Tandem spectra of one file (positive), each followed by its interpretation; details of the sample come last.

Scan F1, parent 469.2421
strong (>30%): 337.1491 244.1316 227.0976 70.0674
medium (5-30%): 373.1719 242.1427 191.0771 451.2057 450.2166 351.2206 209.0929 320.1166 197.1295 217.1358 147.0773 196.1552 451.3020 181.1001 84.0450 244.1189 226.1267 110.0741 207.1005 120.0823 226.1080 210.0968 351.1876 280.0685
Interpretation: Fragments with one fitting formula: 84.0450 C4H6NO+. RT = 15.1 min

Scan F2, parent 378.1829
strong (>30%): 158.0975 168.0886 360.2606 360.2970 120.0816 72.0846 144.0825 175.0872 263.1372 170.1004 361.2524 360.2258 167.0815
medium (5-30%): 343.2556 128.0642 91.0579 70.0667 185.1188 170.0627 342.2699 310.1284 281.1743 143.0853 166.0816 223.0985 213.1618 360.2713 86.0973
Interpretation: Best ion formula, uncertain: C22H24N3O3+. A better scan would help confirm this. RT = 15.2 min

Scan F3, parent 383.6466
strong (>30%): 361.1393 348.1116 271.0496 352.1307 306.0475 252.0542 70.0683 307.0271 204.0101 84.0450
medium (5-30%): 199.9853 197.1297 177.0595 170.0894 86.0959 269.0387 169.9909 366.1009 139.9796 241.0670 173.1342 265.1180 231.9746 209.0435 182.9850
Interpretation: Fragments with one fitting formula: 86.0959 C5H12N+, 84.0450 C4H6NO+. RT = 15.2 min

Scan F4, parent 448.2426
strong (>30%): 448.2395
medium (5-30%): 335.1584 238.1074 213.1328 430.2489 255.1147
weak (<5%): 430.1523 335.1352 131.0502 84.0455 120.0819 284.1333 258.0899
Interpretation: Fragments with one fitting formula: 120.0819 C8H10N+, 84.0455 C4H6NO+. RT = 15.1 min

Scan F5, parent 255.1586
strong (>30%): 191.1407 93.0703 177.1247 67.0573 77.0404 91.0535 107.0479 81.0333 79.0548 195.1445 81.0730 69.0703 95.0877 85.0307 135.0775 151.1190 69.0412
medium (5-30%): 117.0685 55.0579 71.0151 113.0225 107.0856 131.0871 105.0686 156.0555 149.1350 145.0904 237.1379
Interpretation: Best ion formula, uncertain: C14H23O4+. Much of the strong signal is not assigned to this ion. RT = 15.2 min

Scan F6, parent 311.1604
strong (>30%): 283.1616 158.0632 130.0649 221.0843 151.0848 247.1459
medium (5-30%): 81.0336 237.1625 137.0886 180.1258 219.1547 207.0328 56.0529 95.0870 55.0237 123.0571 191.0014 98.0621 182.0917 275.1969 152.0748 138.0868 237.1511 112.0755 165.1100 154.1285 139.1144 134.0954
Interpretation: Mass differences fit CH2O2 + H2O to 247.1459. Fragments with one fitting formula: 130.0649 C9H8N+. RT = 15.1 min

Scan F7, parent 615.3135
strong (>30%): 229.1536
medium (5-30%): 376.2174 [C15H30N5O6+] 387.1702 [C21H25NO6+•] 70.0672 240.0977 [C10H14N3O4+] 129.0679 273.2144 245.1409 376.2366 120.0775 [C3H10N3O2+]
weak (<5%): 251.0526 597.3084 387.1920 [C21H27N2O5+] 212.1081 [C14H14NO+] 217.1423 86.0986 120.0851
Interpretation: C30H43N6O8+; most likely C30H42N6O8 as [M+H]+. No structure assigned. (p = 0.90). RT = 15.2 min.
Chance of each structure for C30H42N6O8 [M+H]+: 6% CC(C)CC(NC(=O)C1CCCN1C(=O)C(Cc1ccccc1)NC(=O)C(CCC(N)=O)NC(=O)C1CCC(=O)N1)C(=O)O (in silico); 5% CCC(C)C(NC(=O)C1CCCN1C(=O)C(Cc1ccccc1)NC(=O)C(CCC(N)=O)NC(=O)C1CCC(=O)N1)C(=O)O (in silico); 89% none of these

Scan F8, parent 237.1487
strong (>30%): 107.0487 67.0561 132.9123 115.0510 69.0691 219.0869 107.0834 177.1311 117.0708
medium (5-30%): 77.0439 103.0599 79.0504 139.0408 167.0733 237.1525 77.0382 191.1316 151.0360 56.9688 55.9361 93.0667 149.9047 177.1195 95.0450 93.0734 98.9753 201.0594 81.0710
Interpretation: Composition C14H21O3+; not identified further. Much of the strong signal is not assigned to this ion. RT = 15.2 min

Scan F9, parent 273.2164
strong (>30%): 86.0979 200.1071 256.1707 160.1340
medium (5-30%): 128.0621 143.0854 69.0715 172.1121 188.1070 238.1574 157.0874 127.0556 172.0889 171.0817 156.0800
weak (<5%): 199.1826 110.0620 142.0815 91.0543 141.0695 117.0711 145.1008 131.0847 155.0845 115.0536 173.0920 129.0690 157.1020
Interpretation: Composition C14H29N2O3+; not identified further. A better scan would help confirm this. RT = 15.1 min

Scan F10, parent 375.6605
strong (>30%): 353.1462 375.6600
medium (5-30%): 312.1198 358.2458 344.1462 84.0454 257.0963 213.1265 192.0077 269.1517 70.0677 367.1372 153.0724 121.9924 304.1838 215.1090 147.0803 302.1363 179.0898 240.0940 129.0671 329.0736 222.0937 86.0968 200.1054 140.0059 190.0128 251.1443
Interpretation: Fragments with one fitting formula: 86.0968 C5H12N+, 84.0454 C4H6NO+. RT = 15.2 min

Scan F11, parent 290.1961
strong (>30%): 177.1287 [C12H17O+ loss of C2H11NO4] 105.0711 [C8H9+ loss of C6H19NO5] 79.0545 [C6H7+] 237.1474 [C14H21O3+ loss of 2 H2O + NH3] 77.0405 69.0720 81.0359 151.1113 [C10H15O+ loss of C4H13NO4]
medium (5-30%): 93.0686 191.1393 117.0699 [C9H9+ loss of C5H19NO5] 195.1355 107.0473 188.1398 121.0633 81.0709 [C6H9+] 91.0549 [C7H7+ loss of C7H21NO5] 71.0163 85.0301 57.0378 123.1178 [C9H15+ loss of C5H13NO5] 103.0551 [C8H7+ loss of C6H21NO5] 147.0638 95.0841 113.0197 120.0851 160.0795 153.0572
Interpretation: Best ion formula, uncertain: C14H28NO5+. The call may need more than this one scan. (p = 0.57). RT = 15.2 min

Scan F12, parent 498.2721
strong (>30%): 270.1230 [C15H16N3O2+] 383.1948 [C22H27N2O4+ loss of C4H9N3O] 130.0654 [C9H8N+] 498.2767 [C26H36N5O5+ (precursor)] 284.1750 [C17H22N3O+]
medium (5-30%): 86.0992 158.1040 [C5H12N5O+] 383.2160 [C17H29N5O5+•] 116.0706 [C5H10NO2+] 185.1162 480.2076 185.1031 [C7H13N4O2+] 355.2165 [C25H27N2+ loss of CH9N3O5] 480.1349 70.0681 353.1709 183.0794 287.1027 [C15H15N2O4+] 158.0910 229.1481 196.0785 156.0811 [C11H10N+] 143.0737 196.0671
weak (<5%): 156.0887 [C5H10N5O+] 144.0812 [C10H10N+] 253.0949 167.0797
Interpretation: C26H36N5O5+; most likely C26H35N5O5 as [M+H]+. No structure assigned. Class: Polypeptides. A better scan would help confirm this. (p = 0.88). RT = 15.2 min

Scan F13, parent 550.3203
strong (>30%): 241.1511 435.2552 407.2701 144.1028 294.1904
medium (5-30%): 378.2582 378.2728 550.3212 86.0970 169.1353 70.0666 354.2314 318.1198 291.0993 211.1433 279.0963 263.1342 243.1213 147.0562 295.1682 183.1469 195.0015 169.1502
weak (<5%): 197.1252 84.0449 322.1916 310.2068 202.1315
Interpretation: Fragments with one fitting formula: 144.1028 C7H14NO2+, 86.0970 C5H12N+. RT = 15.1 min

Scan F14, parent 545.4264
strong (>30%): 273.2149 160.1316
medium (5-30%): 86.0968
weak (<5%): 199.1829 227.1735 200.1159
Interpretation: Composition C28H57N4O6+; not identified further. RT = 15.2 min

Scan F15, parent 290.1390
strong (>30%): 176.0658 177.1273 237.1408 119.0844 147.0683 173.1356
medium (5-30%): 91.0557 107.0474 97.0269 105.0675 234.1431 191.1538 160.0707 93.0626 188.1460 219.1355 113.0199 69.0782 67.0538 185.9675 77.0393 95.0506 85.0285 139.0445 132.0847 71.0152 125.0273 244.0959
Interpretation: Mass differences fit C2H6O to 244.0959. Fragments with one fitting formula: 85.0285 C4H5O2+, 77.0393 C6H5+, 67.0538 C5H7+. RT = 15.1 min

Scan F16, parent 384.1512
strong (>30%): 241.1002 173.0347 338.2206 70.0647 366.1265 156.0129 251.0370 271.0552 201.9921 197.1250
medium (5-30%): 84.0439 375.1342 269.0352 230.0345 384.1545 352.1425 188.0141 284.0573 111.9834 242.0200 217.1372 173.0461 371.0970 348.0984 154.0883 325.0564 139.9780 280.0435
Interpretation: Fragments with one fitting formula: 84.0439 C4H6NO+, 70.0647 C4H8N+. RT = 15.1 min

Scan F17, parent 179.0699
strong (>30%): 137.0585 [C8H9O2+ loss of C2H2O] 164.0409
medium (5-30%): 91.0531 [C7H7+ loss of C3H4O3] 94.0408 [C6H6O+•] 122.0343 79.0554 [C6H7+ loss of C4H4O3] 77.0406 65.0412 133.0653 [C9H9O+ loss of CH2O2] 118.0647 146.0380 136.0191 136.0483 99.0088 [C4H3O3+ loss of C6H8] 66.0502
weak (<5%): 105.0718
Interpretation: Composition C10H11O3+; not identified further. A better scan would help confirm this. (p = 0.95). RT = 15.1 min.
Chance of each structure for C10H10O3 [M+H]+: 12% 5-hydroxy-6-methoxy-2,3-dihydroinden-1-one, COc1cc2c(cc1O)CCC2=O; 88% none of these

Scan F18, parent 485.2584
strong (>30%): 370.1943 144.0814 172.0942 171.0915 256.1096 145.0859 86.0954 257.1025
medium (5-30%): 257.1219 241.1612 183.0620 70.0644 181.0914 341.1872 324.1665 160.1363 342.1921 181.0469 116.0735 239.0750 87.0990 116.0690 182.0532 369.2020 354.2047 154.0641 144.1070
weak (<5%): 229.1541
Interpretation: Fragments with one fitting formula: 171.0915 C11H11N2+, 144.0814 C10H10N+, 86.0954 C5H12N+, 70.0644 C4H8N+. RT = 15.0 min

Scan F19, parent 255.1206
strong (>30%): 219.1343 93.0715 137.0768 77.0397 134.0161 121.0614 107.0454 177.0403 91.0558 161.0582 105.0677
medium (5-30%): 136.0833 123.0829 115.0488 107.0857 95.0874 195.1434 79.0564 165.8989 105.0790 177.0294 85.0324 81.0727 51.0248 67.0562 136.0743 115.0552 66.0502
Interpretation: Best ion formula, uncertain: C13H19O5+. The call may need more than this one scan. Much of the strong signal is not assigned to this ion. RT = 15.1 min

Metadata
Source given for the study: vinegar
Mass spectrometer: Agilent 5977B,  TripleTOF5600
Sample: material: commercial vinegar
Study: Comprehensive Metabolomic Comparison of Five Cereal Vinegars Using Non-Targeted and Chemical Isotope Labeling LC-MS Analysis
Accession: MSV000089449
